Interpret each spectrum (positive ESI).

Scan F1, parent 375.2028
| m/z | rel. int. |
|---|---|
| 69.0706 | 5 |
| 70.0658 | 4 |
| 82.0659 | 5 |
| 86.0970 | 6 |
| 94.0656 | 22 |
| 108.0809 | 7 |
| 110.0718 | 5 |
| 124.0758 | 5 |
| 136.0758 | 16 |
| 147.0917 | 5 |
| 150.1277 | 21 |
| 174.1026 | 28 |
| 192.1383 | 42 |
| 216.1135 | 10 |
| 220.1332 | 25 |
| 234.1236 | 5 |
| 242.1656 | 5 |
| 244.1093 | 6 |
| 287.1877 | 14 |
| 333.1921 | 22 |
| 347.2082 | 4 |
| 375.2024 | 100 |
By mass alone: 174.1026 C10H12N3+, 150.1277 C10H16N+, 136.0758 C8H10NO+, 108.0809 C7H10N+, 94.0656 C6H8N+. Often a marker: 136.0758 (tyrosine immonium); isomers are possible. No formula scored well. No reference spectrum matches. Retention time: 148 s.

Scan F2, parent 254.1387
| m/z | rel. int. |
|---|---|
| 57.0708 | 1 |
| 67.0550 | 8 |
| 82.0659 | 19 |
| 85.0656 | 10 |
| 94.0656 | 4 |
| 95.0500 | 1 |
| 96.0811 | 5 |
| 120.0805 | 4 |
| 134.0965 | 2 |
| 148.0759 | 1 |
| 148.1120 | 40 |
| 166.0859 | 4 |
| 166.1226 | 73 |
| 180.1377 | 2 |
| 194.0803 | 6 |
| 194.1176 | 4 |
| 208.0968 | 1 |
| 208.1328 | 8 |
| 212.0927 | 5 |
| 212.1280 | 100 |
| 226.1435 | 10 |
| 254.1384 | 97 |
By mass alone: 166.1226 C10H16NO+, 148.1120 C10H14N+. No formula scored well. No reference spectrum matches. Retention time: 143 s.

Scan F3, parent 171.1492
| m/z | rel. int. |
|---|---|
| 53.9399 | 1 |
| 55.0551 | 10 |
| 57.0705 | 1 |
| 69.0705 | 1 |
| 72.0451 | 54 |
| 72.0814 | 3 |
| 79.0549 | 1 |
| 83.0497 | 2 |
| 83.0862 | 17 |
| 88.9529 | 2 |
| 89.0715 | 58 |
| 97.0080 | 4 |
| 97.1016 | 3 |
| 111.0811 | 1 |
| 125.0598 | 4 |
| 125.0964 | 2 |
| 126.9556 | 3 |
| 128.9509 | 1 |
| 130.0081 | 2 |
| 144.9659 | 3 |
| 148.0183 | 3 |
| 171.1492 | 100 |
By mass alone: 89.0715 C3H9N2O+, 83.0862 C6H11+. No formula scored well. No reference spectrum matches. Retention time: 147 s.

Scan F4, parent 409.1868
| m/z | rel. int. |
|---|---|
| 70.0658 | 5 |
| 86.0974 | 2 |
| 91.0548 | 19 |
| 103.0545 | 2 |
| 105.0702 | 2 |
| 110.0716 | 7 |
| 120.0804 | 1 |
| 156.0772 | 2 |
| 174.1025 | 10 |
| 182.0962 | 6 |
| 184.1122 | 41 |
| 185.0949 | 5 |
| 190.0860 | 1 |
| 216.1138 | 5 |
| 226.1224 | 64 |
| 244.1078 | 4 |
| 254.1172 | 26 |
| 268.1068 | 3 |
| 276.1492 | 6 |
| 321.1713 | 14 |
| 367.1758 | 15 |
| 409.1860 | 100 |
By mass alone: 174.1025 C10H12N3+, 110.0716 C5H8N3+, 91.0548 C7H7+. Often a marker: 91.0548 (benzyl or tropylium); isomers are possible. No formula scored well. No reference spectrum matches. Retention time: 151 s.

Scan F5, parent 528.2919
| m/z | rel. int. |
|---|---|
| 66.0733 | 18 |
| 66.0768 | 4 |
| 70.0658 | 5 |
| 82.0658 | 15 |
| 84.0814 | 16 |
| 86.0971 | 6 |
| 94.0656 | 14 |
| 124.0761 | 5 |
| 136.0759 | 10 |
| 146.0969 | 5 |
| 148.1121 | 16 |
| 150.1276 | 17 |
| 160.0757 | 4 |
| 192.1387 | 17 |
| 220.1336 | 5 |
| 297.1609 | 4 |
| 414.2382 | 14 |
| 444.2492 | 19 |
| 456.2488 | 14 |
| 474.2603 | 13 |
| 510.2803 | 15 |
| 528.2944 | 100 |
By mass alone: 150.1276 C10H16N+, 148.1121 C10H14N+, 94.0656 C6H8N+, 84.0814 C5H10N+, 82.0658 C5H8N+. Often a marker: 84.0814 (lysine or pipecolate immonium); isomers are possible. No formula scored well. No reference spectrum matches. Retention time: 148 s.

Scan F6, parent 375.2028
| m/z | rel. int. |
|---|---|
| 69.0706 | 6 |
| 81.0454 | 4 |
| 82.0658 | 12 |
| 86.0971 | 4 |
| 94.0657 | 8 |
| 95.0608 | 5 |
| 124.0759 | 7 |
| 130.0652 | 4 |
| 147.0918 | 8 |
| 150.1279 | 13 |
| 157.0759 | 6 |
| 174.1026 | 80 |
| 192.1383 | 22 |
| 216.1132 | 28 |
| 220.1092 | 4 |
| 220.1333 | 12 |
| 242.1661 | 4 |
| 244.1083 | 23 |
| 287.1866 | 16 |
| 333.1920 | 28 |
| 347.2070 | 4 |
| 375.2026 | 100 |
By mass alone: 174.1026 C10H12N3+, 150.1279 C10H16N+, 147.0918 C9H11N2+, 94.0657 C6H8N+, 82.0658 C5H8N+. No formula scored well. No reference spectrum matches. Retention time: 146 s.

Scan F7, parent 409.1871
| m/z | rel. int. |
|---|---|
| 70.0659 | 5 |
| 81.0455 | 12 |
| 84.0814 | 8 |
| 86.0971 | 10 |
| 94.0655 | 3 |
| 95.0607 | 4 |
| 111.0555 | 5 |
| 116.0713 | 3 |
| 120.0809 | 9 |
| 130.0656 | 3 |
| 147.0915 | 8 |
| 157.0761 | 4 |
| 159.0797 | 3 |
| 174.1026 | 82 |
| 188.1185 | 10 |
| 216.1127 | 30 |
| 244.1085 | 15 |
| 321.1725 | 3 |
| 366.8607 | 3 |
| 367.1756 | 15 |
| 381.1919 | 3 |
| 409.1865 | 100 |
By mass alone: 174.1026 C10H12N3+, 120.0809 C8H10N+, 111.0555 C5H7N2O+, 86.0971 C5H12N+, 84.0814 C5H10N+. No formula scored well. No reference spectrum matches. Retention time: 147 s.

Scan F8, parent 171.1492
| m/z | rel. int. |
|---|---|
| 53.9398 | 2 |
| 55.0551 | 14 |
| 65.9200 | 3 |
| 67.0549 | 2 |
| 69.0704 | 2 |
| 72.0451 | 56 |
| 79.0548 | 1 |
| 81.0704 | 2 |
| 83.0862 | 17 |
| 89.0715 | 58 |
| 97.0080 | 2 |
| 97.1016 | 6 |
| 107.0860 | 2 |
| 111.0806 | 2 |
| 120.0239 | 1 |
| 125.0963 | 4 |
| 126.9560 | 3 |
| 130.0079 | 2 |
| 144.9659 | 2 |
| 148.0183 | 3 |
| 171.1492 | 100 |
By mass alone: 125.0963 C8H13O+, 97.1016 C7H13+, 89.0715 C3H9N2O+, 83.0862 C6H11+. No formula scored well. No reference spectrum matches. Retention time: 144 s.

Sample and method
Organism or sample type: Nigrospora oryzae
Acquired on: Q Exactive Plus
Preparation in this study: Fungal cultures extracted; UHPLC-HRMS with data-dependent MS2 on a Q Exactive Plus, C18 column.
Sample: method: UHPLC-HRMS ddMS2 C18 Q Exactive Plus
Project: environmental fungi dataset 01
